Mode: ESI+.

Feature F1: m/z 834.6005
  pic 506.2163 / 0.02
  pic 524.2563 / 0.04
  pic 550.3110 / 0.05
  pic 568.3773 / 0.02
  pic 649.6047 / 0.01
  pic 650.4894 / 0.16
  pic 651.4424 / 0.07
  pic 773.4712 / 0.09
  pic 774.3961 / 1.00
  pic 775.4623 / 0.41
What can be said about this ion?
Ion formula probably C46H86NNaO8P+. This ion alone may not settle the call. Much of the strong signal is not assigned to this ion. Elutes at 14.9 min.

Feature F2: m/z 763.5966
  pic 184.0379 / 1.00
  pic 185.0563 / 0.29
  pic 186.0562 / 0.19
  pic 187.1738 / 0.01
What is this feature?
Likely the lipid PC 33:1 (C41H80NO8P, [M+NH4]+). Elutes at 15.0 min.
Peak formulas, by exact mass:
186.0562 C11H8NO2+

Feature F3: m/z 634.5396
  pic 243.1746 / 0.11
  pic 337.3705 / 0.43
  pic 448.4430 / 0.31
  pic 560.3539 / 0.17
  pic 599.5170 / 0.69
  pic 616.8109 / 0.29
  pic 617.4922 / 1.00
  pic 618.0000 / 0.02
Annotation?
Ion formula probably C39H72NO5+. Much of the strong signal is not assigned to this ion. Elutes at 15.4 min.

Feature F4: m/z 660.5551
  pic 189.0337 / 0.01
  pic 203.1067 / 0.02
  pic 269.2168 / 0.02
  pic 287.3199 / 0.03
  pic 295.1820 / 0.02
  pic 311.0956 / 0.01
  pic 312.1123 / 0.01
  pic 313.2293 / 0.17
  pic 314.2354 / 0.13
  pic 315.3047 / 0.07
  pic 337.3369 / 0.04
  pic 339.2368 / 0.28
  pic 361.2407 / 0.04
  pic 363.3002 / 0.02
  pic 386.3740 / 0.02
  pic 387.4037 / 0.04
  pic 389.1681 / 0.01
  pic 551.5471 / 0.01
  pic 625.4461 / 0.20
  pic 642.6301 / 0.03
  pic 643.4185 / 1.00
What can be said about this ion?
Ion formula probably C41H74NO5+. A better scan would help confirm this. Much of the strong signal is not assigned to this ion. Elutes at 15.9 min.

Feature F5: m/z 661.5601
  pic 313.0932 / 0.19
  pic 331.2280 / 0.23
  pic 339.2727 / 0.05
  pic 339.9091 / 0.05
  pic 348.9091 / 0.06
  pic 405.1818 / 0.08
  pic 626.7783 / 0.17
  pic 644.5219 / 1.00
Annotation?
Ion formula probably C41H74NO5+. What was isolated is the M+1 isotope of that ion. Elutes at 16.0 min.

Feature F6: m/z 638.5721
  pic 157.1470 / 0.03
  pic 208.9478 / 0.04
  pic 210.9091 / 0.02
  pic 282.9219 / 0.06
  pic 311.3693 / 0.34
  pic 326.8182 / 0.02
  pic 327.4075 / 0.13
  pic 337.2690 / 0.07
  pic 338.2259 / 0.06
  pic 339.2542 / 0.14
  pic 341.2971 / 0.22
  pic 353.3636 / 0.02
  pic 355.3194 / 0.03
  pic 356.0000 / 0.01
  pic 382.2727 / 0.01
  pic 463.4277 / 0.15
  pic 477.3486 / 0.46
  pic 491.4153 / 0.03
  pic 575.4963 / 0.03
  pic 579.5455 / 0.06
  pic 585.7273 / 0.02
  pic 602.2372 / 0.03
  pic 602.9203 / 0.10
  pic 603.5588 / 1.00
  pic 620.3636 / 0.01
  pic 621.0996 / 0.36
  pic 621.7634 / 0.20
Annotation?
Ion formula probably C39H76NO5+. Elutes at 16.2 min.

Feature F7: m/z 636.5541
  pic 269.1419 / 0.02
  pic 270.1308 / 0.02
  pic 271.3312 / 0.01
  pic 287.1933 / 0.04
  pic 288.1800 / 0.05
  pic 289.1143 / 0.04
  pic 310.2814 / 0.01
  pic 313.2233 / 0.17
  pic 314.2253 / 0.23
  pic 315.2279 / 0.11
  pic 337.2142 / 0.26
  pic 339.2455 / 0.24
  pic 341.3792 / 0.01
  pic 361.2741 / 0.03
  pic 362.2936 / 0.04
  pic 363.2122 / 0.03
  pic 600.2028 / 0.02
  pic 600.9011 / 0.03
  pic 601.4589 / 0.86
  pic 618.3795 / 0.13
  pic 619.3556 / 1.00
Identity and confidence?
Ion formula probably C39H74NO5+. A better scan would help confirm this. Much of the strong signal is not assigned to this ion. Elutes at 16.3 min.

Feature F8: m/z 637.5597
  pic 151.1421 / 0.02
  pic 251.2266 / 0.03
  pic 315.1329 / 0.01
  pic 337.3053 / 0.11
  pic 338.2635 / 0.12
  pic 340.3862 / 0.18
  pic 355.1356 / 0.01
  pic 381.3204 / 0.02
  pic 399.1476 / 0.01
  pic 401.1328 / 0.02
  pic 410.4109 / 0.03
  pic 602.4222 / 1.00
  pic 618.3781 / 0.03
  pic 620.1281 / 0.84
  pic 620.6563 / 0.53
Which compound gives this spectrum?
Ion formula probably C39H74NO5+. What was isolated is the M+1 isotope of that ion. Elutes at 16.3 min.

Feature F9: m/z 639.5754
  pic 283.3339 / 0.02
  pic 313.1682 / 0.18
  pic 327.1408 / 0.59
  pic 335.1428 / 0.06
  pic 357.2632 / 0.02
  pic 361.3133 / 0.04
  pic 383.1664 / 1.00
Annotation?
Ion formula probably C39H76NO5+. What was isolated is the M+1 isotope of that ion. Elutes at 16.4 min.

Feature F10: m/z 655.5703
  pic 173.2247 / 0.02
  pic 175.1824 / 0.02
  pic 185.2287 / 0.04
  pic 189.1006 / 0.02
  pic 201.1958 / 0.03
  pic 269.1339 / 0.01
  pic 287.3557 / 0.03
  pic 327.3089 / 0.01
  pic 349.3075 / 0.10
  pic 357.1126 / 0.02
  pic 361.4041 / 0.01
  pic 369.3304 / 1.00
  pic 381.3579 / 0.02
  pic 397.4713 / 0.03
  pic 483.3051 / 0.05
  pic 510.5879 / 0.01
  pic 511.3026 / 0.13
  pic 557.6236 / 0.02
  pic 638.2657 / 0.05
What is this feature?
Ion formula probably C39H76NO6+. What was isolated is the M+1 isotope of that ion. Elutes at 16.8 min.

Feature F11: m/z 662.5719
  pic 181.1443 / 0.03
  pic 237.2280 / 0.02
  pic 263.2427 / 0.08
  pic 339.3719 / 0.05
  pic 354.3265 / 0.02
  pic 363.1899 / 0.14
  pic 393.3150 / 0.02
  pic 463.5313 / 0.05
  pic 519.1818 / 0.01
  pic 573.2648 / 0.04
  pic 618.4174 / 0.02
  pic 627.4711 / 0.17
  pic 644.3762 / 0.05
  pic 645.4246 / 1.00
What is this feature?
Ion formula probably C41H76NO5+. A better scan would help confirm this. Much of the strong signal is not assigned to this ion. Elutes at 17.0 min.

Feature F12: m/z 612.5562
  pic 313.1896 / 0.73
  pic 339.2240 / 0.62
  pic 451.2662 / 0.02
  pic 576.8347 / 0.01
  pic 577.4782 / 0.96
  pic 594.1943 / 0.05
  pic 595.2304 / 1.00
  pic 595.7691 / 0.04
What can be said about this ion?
Ion formula probably C37H74NO5+. A better scan would help confirm this. Much of the strong signal is not assigned to this ion. Elutes at 17.4 min.

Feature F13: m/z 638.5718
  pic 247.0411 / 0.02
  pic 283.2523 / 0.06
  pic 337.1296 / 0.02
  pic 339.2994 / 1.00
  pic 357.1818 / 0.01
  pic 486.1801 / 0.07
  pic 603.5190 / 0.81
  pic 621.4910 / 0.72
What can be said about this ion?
Ion formula probably C39H76NO5+. A better scan would help confirm this. Much of the strong signal is not assigned to this ion. Elutes at 17.5 min.

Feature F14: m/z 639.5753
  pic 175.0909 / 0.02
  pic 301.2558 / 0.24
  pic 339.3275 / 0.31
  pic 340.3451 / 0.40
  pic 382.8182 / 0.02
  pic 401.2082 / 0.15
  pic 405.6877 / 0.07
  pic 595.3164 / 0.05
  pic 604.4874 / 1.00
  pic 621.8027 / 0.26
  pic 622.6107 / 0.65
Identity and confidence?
Ion formula probably C39H76NO5+. What was isolated is the M+1 isotope of that ion. Elutes at 17.5 min.

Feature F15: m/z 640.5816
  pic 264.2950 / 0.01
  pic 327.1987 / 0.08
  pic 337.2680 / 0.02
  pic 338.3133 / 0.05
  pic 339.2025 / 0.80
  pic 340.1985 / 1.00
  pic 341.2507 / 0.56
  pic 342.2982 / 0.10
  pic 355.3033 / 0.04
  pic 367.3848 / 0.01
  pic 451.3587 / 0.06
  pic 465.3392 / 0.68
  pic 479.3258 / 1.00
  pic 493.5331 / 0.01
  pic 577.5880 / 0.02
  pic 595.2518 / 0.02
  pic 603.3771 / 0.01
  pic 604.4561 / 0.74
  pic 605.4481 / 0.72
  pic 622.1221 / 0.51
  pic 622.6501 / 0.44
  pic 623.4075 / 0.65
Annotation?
Ion formula probably C39H78NO5+. A better scan would help confirm this. Much of the strong signal is not assigned to this ion. Elutes at 17.8 min.

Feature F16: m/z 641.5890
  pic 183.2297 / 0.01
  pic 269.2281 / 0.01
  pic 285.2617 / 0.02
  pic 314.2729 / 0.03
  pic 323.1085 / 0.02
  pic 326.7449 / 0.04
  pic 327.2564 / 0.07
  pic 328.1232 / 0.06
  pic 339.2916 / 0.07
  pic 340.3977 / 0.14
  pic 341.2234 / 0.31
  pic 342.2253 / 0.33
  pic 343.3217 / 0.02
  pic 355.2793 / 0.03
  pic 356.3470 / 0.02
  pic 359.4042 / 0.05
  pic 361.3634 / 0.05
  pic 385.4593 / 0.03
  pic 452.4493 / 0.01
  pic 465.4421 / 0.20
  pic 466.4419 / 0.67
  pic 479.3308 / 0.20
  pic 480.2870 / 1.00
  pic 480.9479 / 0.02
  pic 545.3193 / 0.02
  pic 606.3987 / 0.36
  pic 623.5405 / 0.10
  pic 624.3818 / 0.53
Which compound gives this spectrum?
Ion formula probably C39H78NO5+. What was isolated is the M+1 isotope of that ion. Elutes at 17.8 min.

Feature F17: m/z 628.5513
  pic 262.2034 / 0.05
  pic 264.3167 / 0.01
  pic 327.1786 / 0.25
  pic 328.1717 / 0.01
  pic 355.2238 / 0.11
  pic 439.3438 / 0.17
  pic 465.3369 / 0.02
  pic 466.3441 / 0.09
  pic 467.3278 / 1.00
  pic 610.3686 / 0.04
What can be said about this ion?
Ion formula probably C37H74NO6+. A better scan would help confirm this. Much of the strong signal is not assigned to this ion. Elutes at 18.1 min.

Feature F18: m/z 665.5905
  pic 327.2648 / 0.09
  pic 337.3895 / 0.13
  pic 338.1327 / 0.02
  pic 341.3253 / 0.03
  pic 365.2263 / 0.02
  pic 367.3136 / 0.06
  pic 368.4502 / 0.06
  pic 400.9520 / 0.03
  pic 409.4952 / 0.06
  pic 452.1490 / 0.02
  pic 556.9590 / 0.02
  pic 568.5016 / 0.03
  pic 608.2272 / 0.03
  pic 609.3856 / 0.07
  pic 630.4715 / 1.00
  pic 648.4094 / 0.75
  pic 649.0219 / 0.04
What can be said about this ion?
Ion formula probably C41H78NO5+. What was isolated is the M+1 isotope of that ion. Elutes at 18.1 min.

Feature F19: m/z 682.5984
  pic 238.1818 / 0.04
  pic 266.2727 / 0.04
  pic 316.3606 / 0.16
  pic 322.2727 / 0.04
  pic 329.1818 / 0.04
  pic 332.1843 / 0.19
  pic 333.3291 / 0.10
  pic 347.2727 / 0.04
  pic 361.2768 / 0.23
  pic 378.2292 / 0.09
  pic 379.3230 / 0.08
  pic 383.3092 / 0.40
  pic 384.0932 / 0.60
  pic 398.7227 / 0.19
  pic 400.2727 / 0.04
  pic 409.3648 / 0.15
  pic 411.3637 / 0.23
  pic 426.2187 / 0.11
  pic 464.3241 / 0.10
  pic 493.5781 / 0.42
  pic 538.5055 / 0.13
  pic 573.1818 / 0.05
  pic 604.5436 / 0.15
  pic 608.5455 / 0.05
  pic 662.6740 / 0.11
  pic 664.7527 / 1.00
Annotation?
Ion formula probably C41H80NO6+. Much of the strong signal is not assigned to this ion. Elutes at 18.2 min.

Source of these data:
Source: Mus musculus
Instrument: LTQ-FT Thermo Scientific
Run details: genotype: wild type; method: phospholipid positive mode LC-MS, FT-ICR; treatment: fed high-fat diet; material: hepatocyte lipid droplets
Dataset: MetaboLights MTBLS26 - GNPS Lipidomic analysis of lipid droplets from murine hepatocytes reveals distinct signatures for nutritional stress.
